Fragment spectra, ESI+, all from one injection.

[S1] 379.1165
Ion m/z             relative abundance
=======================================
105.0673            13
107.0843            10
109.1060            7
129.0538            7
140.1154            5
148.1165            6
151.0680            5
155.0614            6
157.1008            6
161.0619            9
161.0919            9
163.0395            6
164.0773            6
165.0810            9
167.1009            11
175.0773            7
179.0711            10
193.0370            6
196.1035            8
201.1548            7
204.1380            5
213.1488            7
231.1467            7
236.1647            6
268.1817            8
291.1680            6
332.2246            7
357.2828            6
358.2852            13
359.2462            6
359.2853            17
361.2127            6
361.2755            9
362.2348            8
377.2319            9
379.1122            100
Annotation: Tentative composition C20H20NaO6+. This scan alone may not settle the call. tR 5.2 min.

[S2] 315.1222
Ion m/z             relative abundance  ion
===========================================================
105.0333            13                  C7H5O+
149.0597            100                 C9H9O2+
150.0629            14
Annotation: Tentatively Diethylene glycol dibenzoate, O=C(OCCOCCOC(=O)c1ccccc1)c1ccccc1 (C18H18O5, [M+H]+). (p = 0.62). tR 5.3 min.
Ranked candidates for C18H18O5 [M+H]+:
- Diethylene glycol dibenzoate, O=C(OCCOCCOC(=O)c1ccccc1)c1ccccc1: 0.62
- other: 0.38

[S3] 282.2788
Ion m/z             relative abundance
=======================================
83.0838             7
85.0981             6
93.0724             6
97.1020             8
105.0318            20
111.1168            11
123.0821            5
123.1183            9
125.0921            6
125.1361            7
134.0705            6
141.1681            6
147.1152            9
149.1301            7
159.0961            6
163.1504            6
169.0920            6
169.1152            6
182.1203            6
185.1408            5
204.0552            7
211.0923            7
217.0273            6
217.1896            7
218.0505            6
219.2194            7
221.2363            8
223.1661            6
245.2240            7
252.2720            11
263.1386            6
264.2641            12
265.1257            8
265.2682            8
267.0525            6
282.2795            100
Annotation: Tentative composition C18H36NO+. tR 5.4 min.

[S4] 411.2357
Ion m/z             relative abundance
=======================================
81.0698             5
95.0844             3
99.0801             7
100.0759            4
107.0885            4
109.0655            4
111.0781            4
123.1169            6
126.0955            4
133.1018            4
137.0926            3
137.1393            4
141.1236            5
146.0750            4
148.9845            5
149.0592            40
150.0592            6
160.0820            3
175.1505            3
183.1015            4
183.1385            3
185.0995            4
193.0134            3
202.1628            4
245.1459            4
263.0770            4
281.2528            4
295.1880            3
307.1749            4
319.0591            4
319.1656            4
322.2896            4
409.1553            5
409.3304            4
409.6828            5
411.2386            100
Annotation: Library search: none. No formula scored well. Small ions: 123.1169 C9H15+, 100.0759 C5H10NO+, 99.0801 C6H11O+, 81.0698 C6H9+. tR 5.4 min.

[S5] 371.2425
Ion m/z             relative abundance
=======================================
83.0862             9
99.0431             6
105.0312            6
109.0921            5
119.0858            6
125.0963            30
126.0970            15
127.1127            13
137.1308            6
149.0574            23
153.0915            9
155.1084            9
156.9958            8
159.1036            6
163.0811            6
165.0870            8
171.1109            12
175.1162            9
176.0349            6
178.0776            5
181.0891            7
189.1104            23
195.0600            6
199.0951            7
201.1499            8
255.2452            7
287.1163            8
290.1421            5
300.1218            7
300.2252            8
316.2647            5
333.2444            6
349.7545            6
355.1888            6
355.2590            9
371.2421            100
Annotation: Tentative composition C20H35O6+. This scan alone may not settle the call. tR 5.4 min.

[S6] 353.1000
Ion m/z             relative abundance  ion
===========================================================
135.1172            4                   C10H15+
147.0425            7
203.0342            57                  C11H7O4+
215.0343            7                   C12H7O4+
233.0787            100                 C11H14NaO4+
234.0806            10
261.2229            8
351.2132            5
353.0979            82                  C18H18NaO6+ precursor
Annotation: Ion C18H18NaO6+, likely [M+Na]+ of C18H18O6; structure open. This scan alone may not settle the call. (p = 0.83). tR 5.4 min.
Ranked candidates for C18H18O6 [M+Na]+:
- O=C(OCCOCCOC(=O)c1ccccc1O)c1ccccc1 (in silico): 0.18
- other: 0.82

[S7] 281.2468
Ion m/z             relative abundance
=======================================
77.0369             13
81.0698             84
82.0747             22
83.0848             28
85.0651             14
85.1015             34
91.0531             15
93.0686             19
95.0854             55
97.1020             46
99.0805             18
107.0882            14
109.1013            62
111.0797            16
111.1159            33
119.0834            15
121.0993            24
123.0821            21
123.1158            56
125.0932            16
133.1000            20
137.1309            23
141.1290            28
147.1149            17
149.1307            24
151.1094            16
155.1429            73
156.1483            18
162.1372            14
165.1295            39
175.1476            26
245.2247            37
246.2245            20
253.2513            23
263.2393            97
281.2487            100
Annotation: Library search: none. No formula scored well. Precursor loses CO to 253.2513, 2 H2O to 245.2247. Small ions: 155.1429 C10H19O+, 111.1159 C8H15+, 109.1013 C8H13+, 99.0805 C6H11O+, 95.0854 C7H11+, 85.1015 C6H13+, 85.0651 C5H9O+, 83.0848 C6H11+, 81.0698 C6H9+. tR 5.4 min.

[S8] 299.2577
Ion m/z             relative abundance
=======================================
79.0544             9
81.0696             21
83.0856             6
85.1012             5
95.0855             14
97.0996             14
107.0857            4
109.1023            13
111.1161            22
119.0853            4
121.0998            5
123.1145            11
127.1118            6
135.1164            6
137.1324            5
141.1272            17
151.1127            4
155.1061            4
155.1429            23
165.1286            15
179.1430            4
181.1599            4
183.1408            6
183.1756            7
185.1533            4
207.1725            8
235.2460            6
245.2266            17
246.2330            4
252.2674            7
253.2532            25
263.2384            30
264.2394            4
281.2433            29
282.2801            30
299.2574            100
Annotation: The ion is C18H35O3+. This scan alone may not settle the call. tR 5.5 min.

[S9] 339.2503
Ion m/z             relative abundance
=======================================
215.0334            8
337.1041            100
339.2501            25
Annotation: Tentative composition C18H36NaO4+. This scan alone may not settle the call. Much of the strong signal is not assigned to this ion. tR 5.5 min.

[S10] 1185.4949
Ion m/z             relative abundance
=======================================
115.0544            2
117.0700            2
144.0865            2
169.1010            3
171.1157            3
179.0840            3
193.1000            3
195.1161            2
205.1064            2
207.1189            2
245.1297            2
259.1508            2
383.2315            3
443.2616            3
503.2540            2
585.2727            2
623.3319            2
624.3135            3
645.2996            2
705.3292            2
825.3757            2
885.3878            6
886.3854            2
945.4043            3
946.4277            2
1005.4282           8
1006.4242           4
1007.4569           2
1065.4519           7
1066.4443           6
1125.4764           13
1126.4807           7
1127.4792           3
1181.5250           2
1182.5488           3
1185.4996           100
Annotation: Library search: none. No formula scored well. Precursor loses C6H12O6 to 1005.4282. Small ions: 169.1010 C13H13+, 117.0700 C9H9+, 115.0544 C9H7+. tR 5.5 min.

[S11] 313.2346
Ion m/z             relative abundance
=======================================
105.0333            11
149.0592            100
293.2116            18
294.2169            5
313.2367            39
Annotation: The ion is C16H34NaO4+. Another ion of the same compound would help confirm this. tR 5.5 min.

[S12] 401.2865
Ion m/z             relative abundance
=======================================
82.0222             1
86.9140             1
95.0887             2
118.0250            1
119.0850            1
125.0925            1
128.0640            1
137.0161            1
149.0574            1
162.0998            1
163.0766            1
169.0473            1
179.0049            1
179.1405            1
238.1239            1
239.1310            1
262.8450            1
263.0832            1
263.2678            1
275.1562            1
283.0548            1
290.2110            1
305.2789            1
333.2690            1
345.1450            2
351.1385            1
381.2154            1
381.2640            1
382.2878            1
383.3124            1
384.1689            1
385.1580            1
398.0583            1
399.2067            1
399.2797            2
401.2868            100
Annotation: Tentative composition C20H42NaO6+. Another ion of the same compound would help confirm this. tR 5.6 min.

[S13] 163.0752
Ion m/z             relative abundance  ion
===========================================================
91.0422             2
105.0343            18
106.0335            2
107.0870            3
119.0499            25                  C8H7O+ (C2H4O lost)
129.0662            2
163.0744            100                 C10H11O2+ precursor
Annotation: Ion C10H11O2+, likely [M+H]+ of C10H10O2; structure open. This scan alone may not settle the call. (p = 0.84). tR 5.6 min.
Ranked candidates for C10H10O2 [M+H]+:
- Benzoylacetone, CC(=O)CC(=O)c1ccccc1: 0.29
- Allyl benzoate, C=CCOC(=O)c1ccccc1: 0.04
- Spiro[bicyclo[4.2.0]octa-1,3,5-triene-7,2'-[1,3]dioxolane], c1ccc2c(c1)CC21OCCO1: 0.03
- other: 0.64

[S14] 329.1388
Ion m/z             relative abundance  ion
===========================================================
91.0564             5
119.0491            41                  C8H7O+
131.0506            7
149.0597            99                  C9H9O2+
150.0602            10
161.0600            11                  C10H9O2+
163.0752            100                 C10H11O2+
164.0786            9
Annotation: Tentatively 2-(2-benzoyloxyethoxy)ethyl 4-methylbenzoate, Cc1ccc(C(=O)OCCOCCOC(=O)c2ccccc2)cc1 (C19H20O5, [M+H]+). Class: Benzene and substituted derivatives. (p = 0.60). tR 5.6 min.
Ranked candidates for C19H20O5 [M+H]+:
- 2-(2-benzoyloxyethoxy)ethyl 4-methylbenzoate, Cc1ccc(C(=O)OCCOCCOC(=O)c2ccccc2)cc1: 0.60
- other: 0.40

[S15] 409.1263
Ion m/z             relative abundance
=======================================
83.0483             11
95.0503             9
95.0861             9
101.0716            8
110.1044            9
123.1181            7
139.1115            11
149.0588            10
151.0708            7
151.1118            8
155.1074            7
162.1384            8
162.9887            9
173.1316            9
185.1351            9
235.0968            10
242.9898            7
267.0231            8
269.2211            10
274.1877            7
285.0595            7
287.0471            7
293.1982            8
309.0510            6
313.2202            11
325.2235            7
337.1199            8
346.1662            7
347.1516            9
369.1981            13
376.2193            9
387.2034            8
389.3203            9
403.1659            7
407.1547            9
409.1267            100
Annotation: Tentative composition C21H22NaO7+. This scan alone may not settle the call. tR 5.6 min.

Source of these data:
Organism or sample type: Homo sapiens
Acquired on: maXis
Study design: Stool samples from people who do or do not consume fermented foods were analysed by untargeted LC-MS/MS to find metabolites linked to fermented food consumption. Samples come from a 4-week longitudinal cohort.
Material: feces
Study: Danone fermentation study
